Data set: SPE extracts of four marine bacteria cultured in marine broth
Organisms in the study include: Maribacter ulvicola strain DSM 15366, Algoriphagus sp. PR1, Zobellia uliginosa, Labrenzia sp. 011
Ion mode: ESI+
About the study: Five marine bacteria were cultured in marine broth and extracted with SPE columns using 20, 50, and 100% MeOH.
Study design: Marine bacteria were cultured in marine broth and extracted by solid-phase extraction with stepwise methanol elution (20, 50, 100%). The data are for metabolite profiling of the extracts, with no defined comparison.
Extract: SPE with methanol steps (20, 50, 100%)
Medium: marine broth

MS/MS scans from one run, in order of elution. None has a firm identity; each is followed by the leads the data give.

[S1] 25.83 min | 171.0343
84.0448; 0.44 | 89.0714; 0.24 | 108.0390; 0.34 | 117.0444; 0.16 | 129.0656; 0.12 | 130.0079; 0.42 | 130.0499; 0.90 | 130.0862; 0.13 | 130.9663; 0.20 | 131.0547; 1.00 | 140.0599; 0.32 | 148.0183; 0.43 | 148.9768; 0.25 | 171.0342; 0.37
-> Low-mass fragments fit 84.0448 C4H6NO+. Formula: undetermined. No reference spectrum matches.

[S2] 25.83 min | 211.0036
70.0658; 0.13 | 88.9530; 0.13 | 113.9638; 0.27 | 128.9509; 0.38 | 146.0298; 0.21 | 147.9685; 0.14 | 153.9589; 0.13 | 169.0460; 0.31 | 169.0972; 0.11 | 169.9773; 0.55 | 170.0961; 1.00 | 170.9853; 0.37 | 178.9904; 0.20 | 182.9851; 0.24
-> Formula: undetermined. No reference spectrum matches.

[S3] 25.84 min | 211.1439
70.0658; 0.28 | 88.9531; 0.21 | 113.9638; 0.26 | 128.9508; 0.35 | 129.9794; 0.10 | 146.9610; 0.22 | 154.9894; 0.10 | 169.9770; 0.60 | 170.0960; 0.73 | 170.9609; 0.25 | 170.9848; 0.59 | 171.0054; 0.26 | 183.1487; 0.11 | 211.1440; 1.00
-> Ion formula probably C11H19N2O2+. The call may need more than this one scan. Some main peaks are unassigned, so the spectrum may be mixed.
